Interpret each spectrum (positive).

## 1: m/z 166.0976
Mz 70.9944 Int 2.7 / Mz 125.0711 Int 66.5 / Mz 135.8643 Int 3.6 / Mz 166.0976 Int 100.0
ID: Ion formula probably C8H12N3O+. RT = 0.3 min.
Assigned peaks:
- m/z 125.0711 C6H9N2O+ (loss of C2H3N)
- m/z 166.0976 C8H12N3O+ precursor

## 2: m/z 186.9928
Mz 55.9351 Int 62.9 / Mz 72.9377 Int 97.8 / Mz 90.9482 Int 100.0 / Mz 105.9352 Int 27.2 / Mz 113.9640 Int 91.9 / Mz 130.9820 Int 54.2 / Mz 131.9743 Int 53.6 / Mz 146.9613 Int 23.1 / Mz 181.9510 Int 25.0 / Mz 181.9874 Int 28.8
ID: Likely inorganic or metal-containing ion. RT = 0.3 min

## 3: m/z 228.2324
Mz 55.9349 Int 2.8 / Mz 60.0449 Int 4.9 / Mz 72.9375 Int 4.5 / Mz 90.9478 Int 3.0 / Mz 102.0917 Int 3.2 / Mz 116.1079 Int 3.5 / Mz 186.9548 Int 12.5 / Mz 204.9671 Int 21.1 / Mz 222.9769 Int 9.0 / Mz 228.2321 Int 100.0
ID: Ion formula probably C14H30NO+. RT = 0.4 min

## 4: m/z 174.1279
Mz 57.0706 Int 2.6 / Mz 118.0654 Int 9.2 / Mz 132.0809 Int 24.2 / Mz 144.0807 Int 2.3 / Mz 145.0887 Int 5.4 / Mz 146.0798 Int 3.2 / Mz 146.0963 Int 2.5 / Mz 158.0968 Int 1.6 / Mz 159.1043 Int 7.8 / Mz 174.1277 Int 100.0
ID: Likely 2,2,4-Trimethyl-1,2-dihydroquinoline, CC1=CC(C)(C)Nc2ccccc21 (C12H15N, [M+H]+). Likely class: Quinolines and derivatives. RT = 0.4 min.
Assigned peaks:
- m/z 57.0706 C4H9+ (loss of C8H7N)
- m/z 118.0654 C8H8N+ (loss of C4H8)
- m/z 132.0809 C9H10N+ (loss of C3H6)
- m/z 144.0807 C10H10N+ (loss of C2H6)
- m/z 145.0887 C10H11N+•
- m/z 146.0963 C10H12N+ (loss of C2H4)
- m/z 158.0968 C11H12N+ (loss of CH4)
- m/z 159.1043 C11H13N+•
- m/z 174.1277 C12H16N+ precursor
Structure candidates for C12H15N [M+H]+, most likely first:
- 2,2,4-Trimethyl-1,2-dihydroquinoline, CC1=CC(C)(C)Nc2ccccc21, p=0.88
- not listed, p=0.12

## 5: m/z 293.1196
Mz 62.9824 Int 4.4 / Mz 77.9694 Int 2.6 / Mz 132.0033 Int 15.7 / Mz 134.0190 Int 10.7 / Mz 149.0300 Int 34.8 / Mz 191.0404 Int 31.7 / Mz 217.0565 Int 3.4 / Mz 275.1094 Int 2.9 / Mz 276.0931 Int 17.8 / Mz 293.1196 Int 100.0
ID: Ranked ion formulas (unconfirmed): C11H22ClN4OS+ 0.10. Mass differences fit NH3 to 276.0931. RT = 0.6 min

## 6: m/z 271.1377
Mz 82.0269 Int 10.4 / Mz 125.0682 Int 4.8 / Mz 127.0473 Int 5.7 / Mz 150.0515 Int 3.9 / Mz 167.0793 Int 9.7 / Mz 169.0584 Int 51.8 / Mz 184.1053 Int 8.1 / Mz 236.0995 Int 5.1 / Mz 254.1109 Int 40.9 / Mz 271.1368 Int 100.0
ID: Likely Negamycin, CN(CC(=O)O)NC(=O)CC(N)CC(O)CN (C9H20N4O4, [M+Na]+). Likely class: Carboxylic acids and derivatives. RT = 0.6 min.
Assigned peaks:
- m/z 82.0269 C2H5NNaO+ (loss of C7H15N3O3)
- m/z 125.0682 C4H10N2NaO+ (loss of C5H10N2O3)
- m/z 127.0473 C3H8N2NaO2+ (loss of C6H12N2O2)
- m/z 150.0515 C3H8N3O4+ (loss of C6H12NNa)
- m/z 167.0793 C6H12N2NaO2+ (loss of C3H8N2O2)
- m/z 169.0584 C5H10N2NaO3+ (loss of C4H10N2O)
- m/z 184.1053 C6H15N3NaO2+ (loss of C3H5NO2)
- m/z 254.1109 C9H17N3NaO4+ (loss of NH3)
- m/z 271.1368 C9H20N4NaO4+ precursor
Structure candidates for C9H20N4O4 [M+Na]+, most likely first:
- Negamycin, CN(CC(=O)O)NC(=O)CC(N)CC(O)CN, p=0.76
- not listed, p=0.24

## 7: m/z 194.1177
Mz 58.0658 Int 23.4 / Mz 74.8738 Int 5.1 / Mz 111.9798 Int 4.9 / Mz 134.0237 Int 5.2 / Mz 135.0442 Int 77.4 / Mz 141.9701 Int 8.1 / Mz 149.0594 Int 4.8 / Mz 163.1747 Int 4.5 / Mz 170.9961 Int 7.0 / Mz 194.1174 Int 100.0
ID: Tentatively (4-carboxyphenyl)methyl-trimethylazanium, C[N+](C)(C)Cc1ccc(C(=O)O)cc1 (C11H16NO2, [M]+). RT = 0.6 min.
Assigned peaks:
- m/z 58.0658 C3H8N+ (loss of C8H8O2)
- m/z 135.0442 C8H7O2+ (loss of C3H9N)
- m/z 149.0594 C9H9O2+ (loss of C2H7N)
- m/z 194.1174 C11H16NO2+ precursor
Structure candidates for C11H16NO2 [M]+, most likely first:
- (4-carboxyphenyl)methyl-trimethylazanium, C[N+](C)(C)Cc1ccc(C(=O)O)cc1, p=0.55
- (3-carboxyphenyl)methyl-trimethylazanium, C[N+](C)(C)Cc1cccc(C(=O)O)c1, p=0.06
- not listed, p=0.39

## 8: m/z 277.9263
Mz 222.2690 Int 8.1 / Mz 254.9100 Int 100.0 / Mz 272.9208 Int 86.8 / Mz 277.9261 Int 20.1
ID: Likely inorganic or metal-containing ion. RT = 0.6 min

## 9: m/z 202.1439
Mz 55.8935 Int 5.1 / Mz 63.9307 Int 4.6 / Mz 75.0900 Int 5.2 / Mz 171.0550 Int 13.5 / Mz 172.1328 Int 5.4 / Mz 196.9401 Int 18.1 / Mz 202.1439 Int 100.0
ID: Ion formula C10H20NO3+; adduct and structure open. May be an in-source fragment. RT = 0.6 min

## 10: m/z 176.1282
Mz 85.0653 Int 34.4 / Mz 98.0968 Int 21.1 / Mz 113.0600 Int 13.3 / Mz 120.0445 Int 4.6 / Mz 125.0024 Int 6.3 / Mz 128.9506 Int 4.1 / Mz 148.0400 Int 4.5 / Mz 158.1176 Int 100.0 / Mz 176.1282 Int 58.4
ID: Ion C8H18NO3+, likely [M+H]+ of C8H17NO3; structure open. RT = 0.6 min.
Assigned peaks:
- m/z 85.0653 C5H9O+ (loss of C3H9NO2)
- m/z 98.0968 C6H12N+ (loss of C2H6O3)
- m/z 113.0600 C6H9O2+ (loss of C2H9NO)
- m/z 158.1176 C8H16NO2+ (loss of H2O)
- m/z 176.1282 C8H18NO3+ precursor

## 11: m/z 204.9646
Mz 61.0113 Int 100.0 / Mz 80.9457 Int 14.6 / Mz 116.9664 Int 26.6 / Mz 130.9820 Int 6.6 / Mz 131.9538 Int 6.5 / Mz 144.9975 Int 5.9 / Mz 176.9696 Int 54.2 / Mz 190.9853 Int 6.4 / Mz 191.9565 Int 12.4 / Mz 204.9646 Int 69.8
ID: Likely inorganic or metal-containing ion. RT = 0.6 min

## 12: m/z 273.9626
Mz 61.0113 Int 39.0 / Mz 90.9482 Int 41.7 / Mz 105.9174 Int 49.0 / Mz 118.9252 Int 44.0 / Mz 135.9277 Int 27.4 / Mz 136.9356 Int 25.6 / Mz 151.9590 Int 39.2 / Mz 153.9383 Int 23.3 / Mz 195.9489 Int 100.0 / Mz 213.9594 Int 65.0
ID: Likely inorganic or metal-containing ion. RT = 0.7 min

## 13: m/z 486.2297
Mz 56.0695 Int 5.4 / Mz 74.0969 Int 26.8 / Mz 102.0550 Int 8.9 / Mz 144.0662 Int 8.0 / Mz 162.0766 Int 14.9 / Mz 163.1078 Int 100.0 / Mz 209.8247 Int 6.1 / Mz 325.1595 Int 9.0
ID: Ion C18H36N3O12+, likely [M+H]+ of C18H35N3O12; structure open. Likely class: Organooxygen compounds. RT = 0.7 min.
Assigned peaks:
- m/z 74.0969 C4H12N+
- m/z 102.0550 C4H8NO2+
- m/z 144.0662 C6H10NO3+
- m/z 162.0766 C6H12NO4+
- m/z 163.1078 C6H15N2O3+
Structure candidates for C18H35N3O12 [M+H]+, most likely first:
- kanamycin X, NC1CC(N)C(OC2OC(CO)C(O)C(O)C2O)C(O)C1OC1OC(CO)C(O)C(N)C1O, p=0.06
- NCC1OC(OC2C(N)CC(N)C(OC3OC(CO)C(O)C(O)C3O)C2O)C(O)C(O)C1O, p=0.06
- not listed, p=0.88

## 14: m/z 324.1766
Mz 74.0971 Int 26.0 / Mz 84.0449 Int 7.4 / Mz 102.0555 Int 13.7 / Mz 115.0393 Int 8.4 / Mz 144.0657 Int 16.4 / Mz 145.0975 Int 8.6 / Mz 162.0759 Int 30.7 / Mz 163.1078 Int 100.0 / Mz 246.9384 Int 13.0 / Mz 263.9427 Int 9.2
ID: Ion C12H26N3O7+, likely [M+H]+ of C12H25N3O7; structure open. Likely class: Organooxygen compounds. RT = 0.7 min.
Assigned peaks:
- m/z 74.0971 C4H12N+
- m/z 84.0449 C4H6NO+
- m/z 102.0555 C4H8NO2+
- m/z 115.0393 C5H7O3+
- m/z 144.0657 C6H10NO3+ (loss of C6H16N2O4)
- m/z 145.0975 C6H13N2O2+ (loss of C6H13NO5)
- m/z 162.0759 C6H12NO4+ (loss of C6H14N2O3)
- m/z 163.1078 C6H15N2O3+ (loss of C6H11NO4)
Structure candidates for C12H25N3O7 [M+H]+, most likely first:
- 4-O-(6-Amino-6-deoxy-glucopyranosyl)-2-deoxy-streptamine, NCC1OC(OC2C(N)CC(N)C(O)C2O)C(O)C(O)C1O, p=0.27
- Paromamine, NC1CC(N)C(OC2OC(CO)C(O)C(O)C2N)C(O)C1O, p=0.21
- Tobramycin, fragment AB or degraded, NC1CC(N)C(OC2OC(CO)C(O)C(N)C2O)C(O)C1O, p=0.10
- not listed, p=0.42

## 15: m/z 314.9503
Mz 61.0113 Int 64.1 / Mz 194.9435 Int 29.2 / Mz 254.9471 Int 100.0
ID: Likely inorganic or metal-containing ion. RT = 0.7 min

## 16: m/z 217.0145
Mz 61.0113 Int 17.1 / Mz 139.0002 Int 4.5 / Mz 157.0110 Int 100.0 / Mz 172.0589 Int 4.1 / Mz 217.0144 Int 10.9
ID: Ion formula probably C6H10NaO5S+. This spectrum alone may not be enough to confirm it. RT = 0.8 min.
Assigned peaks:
- m/z 61.0113 C2H5S+ (loss of C4H5NaO5)
- m/z 139.0002 C4H4NaO4+ (loss of C2H6OS)
- m/z 157.0110 C4H6NaO5+ (loss of C2H4S)
- m/z 217.0144 C6H10NaO5S+ precursor

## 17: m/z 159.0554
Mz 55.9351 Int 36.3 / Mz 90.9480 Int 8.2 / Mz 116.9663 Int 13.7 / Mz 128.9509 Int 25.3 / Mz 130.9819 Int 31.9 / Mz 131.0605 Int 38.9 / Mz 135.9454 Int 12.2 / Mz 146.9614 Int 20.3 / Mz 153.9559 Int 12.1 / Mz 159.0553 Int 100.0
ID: Mass differences fit CO to 131.0605. Small ions: 131.0605 C8H7N2+. RT = 0.8 min

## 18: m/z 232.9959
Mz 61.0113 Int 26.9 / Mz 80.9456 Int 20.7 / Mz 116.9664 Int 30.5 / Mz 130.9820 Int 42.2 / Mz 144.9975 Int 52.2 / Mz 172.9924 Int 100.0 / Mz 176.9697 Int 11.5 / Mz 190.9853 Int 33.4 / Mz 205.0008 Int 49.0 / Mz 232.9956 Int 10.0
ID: Likely inorganic or metal-containing ion. This scan alone may not settle the call. RT = 0.8 min

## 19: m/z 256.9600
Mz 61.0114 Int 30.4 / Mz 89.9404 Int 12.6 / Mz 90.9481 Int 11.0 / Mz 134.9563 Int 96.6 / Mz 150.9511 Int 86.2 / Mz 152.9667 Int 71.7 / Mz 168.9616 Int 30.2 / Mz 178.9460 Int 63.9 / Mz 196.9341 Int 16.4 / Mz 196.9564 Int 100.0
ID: Likely inorganic or metal-containing ion. RT = 0.8 min

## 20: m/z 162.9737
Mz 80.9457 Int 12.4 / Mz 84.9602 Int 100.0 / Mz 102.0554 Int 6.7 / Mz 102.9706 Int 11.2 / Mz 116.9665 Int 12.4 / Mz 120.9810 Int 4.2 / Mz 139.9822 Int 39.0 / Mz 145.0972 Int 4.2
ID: Likely inorganic or metal-containing ion. RT = 0.8 min

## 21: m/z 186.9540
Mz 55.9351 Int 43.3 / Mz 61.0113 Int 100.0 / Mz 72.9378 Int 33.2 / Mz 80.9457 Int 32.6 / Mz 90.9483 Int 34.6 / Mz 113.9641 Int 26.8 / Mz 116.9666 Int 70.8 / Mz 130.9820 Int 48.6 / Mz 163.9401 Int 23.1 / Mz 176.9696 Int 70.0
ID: Likely inorganic or metal-containing ion. RT = 0.8 min

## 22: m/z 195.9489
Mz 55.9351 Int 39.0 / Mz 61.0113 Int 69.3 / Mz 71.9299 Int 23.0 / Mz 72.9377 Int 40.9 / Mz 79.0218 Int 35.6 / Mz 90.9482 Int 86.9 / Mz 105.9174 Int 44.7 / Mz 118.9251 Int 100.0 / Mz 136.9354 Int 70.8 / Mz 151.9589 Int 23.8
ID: Likely inorganic or metal-containing ion. RT = 0.8 min

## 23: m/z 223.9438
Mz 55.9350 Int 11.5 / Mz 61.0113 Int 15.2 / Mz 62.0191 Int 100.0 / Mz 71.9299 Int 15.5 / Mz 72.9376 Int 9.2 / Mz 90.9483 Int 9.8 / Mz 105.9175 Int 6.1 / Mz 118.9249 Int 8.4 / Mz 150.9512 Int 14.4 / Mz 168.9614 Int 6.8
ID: Likely inorganic or metal-containing ion. RT = 0.9 min

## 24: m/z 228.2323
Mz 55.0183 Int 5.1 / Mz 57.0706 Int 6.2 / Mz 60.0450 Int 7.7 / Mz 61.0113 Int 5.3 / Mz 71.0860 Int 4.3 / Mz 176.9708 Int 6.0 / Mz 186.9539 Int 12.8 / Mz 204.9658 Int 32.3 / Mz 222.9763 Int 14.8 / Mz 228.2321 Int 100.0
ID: Ion formula probably C14H30NO+. RT = 1.2 min

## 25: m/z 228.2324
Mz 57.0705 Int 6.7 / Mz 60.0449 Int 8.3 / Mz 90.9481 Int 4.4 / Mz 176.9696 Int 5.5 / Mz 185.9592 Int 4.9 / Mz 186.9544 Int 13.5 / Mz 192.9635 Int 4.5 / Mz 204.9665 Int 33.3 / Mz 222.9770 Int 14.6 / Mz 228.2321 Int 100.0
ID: Ion formula probably C14H30NO+. RT = 1.6 min

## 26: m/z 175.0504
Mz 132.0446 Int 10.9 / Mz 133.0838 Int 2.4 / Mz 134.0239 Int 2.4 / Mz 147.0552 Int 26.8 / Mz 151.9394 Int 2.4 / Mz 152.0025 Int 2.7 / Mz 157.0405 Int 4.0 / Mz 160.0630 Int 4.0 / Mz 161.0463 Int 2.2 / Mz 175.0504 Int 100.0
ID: Likely Toluene diisocyanate, Cc1ccc(N=C=O)cc1N=C=O (C9H6N2O2, [M+H]+). RT = 1.6 min.
Assigned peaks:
- m/z 132.0446 C8H6NO+ (loss of HNCO)
- m/z 134.0239 C7H4NO2+ (loss of C2H3N)
- m/z 147.0552 C8H7N2O+ (loss of CO)
- m/z 157.0405 C9H5N2O+ (loss of H2O)
- m/z 175.0504 C9H7N2O2+ precursor
Structure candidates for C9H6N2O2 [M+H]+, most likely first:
- Toluene diisocyanate, Cc1ccc(N=C=O)cc1N=C=O, p=0.72
- toluene 2,6-diisocyanate, Cc1c(N=C=O)cccc1N=C=O, p=0.11
- not listed, p=0.17

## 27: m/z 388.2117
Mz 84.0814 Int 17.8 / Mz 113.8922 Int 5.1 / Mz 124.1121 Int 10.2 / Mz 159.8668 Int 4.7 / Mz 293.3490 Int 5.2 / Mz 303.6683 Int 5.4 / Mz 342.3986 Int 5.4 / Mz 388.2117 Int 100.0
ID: Ion formula probably C22H30NO5+. This scan alone may not settle the call. RT = 2.1 min.
Assigned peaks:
- m/z 84.0814 C5H10N+
- m/z 124.1121 C8H14N+
- m/z 388.2117 C22H30NO5+ precursor

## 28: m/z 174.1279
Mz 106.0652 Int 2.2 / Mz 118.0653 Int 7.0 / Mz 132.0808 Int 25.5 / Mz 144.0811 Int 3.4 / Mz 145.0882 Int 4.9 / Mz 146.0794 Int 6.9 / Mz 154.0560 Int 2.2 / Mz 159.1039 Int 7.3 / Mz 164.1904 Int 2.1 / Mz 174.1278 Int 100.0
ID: Likely 2,2,4-Trimethyl-1,2-dihydroquinoline, CC1=CC(C)(C)Nc2ccccc21 (C12H15N, [M+H]+). Likely class: Quinolines and derivatives. RT = 2.1 min.
Assigned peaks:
- m/z 106.0652 C7H8N+ (loss of C5H8)
- m/z 118.0653 C8H8N+ (loss of C4H8)
- m/z 132.0808 C9H10N+ (loss of C3H6)
- m/z 144.0811 C10H10N+ (loss of C2H6)
- m/z 145.0882 C10H11N+•
- m/z 159.1039 C11H13N+•
- m/z 174.1278 C12H16N+ precursor
Structure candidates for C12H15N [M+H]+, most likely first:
- 2,2,4-Trimethyl-1,2-dihydroquinoline, CC1=CC(C)(C)Nc2ccccc21, p=0.87
- not listed, p=0.13

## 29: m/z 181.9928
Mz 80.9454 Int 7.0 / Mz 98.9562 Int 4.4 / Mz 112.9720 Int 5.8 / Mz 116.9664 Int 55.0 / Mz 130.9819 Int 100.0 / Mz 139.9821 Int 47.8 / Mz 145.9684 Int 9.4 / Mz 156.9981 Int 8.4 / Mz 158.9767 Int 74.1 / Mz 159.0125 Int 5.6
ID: Likely inorganic or metal-containing ion. RT = 2.6 min

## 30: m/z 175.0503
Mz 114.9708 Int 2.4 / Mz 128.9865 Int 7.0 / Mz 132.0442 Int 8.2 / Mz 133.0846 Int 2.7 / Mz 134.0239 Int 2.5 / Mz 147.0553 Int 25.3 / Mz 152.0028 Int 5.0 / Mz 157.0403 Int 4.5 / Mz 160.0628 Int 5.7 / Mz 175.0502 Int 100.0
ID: Tentatively Toluene diisocyanate, Cc1ccc(N=C=O)cc1N=C=O (C9H6N2O2, [M+H]+). This scan alone may not settle the call. RT = 2.6 min.
Assigned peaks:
- m/z 132.0442 C8H6NO+ (loss of HNCO)
- m/z 134.0239 C7H4NO2+ (loss of C2H3N)
- m/z 147.0553 C8H7N2O+ (loss of CO)
- m/z 157.0403 C9H5N2O+ (loss of H2O)
- m/z 175.0502 C9H7N2O2+ precursor
Structure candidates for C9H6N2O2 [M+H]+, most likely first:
- Toluene diisocyanate, Cc1ccc(N=C=O)cc1N=C=O, p=0.63
- toluene 2,6-diisocyanate, Cc1c(N=C=O)cccc1N=C=O, p=0.20
- not listed, p=0.17

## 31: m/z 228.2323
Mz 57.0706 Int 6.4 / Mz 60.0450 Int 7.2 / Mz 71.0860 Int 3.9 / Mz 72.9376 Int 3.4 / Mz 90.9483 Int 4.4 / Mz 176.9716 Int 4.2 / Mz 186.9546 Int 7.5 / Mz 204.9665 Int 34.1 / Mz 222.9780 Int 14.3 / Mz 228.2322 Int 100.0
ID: Ion formula probably C14H30NO+. RT = 2.7 min

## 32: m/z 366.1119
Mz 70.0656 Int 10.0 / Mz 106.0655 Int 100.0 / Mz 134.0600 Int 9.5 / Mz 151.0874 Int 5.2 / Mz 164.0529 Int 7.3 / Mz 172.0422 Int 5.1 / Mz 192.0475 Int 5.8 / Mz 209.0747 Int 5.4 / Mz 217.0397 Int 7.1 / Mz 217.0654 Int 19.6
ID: Ion C16H20N3O5S+, likely [M+H]+ of C16H19N3O5S; structure open. This scan alone may not settle the call. RT = 2.7 min.
Assigned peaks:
- m/z 70.0656 C4H8N+
- m/z 106.0655 C7H8N+
- m/z 134.0600 C8H8NO+
- m/z 151.0874 C8H11N2O+
- m/z 164.0529 C9H10NS+
- m/z 172.0422 C7H10NO2S+ (loss of C9H10N2O3)
- m/z 192.0475 C10H10NOS+ (loss of C6H10N2O4)
- m/z 209.0747 C10H13N2OS+ (loss of C6H7NO4)
Structure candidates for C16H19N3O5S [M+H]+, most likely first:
- CC1=C(C(=O)O)NC(C(NC(=O)C(N)c2ccccc2)C(=O)O)SC1, p=0.30
- CC1(C)C(C(=O)O)N2C(=O)C(NC(=O)C(N)c3ccccc3)C2S1=O, p=0.05
- CC1CSC2C(NC(=O)C(N)c3ccccc3)C(=O)N2C1(O)C(=O)O, p=0.03
- not listed, p=0.62

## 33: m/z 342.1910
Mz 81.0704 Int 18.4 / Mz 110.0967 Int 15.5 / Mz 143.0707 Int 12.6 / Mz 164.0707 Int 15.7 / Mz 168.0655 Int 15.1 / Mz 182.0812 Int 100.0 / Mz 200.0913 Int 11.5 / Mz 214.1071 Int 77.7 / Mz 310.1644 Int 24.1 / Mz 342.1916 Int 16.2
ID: Tentatively COC(=O)C1(C(O)C2C=CCCC2)N(C)C(=O)C(CCO)C1(C)O or a related isomer (C17H27NO6, [M+H]+). RT = 3.0 min.
Assigned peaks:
- m/z 81.0704 C6H9+
- m/z 110.0967 C7H12N+
- m/z 143.0707 C7H11O3+ (loss of C10H17NO3)
- m/z 164.0707 C9H10NO2+ (loss of C8H18O4)
- m/z 168.0655 C8H10NO3+ (loss of C9H18O3)
- m/z 182.0812 C9H12NO3+ (loss of C8H16O3)
- m/z 200.0913 C9H14NO4+ (loss of C8H14O2)
- m/z 214.1071 C10H16NO4+ (loss of C7H12O2)
- m/z 310.1644 C16H24NO5+ (loss of CH4O)
- m/z 342.1916 C17H28NO6+ precursor
Structure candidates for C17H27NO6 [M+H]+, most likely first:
- COC(=O)C1(C(O)C2C=CCCC2)N(C)C(=O)C(CCO)C1(C)O, p=0.26
- not listed, p=0.74

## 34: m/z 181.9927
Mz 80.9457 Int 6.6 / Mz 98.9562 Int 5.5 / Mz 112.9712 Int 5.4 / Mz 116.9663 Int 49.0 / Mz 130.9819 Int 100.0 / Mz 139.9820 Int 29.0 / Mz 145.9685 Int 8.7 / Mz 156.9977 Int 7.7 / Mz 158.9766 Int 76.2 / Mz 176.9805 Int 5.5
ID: Likely inorganic or metal-containing ion. RT = 3.1 min

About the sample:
Instrument: Q Exactive HF
Preparation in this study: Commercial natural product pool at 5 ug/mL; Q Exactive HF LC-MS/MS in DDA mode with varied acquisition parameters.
Run details: dose: 5 ug/mL; material: commercial natural products pool; method: DDA, Top 7
Data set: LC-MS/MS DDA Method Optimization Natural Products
Tags: Natural compounds, Parameters, DDA
MassIVE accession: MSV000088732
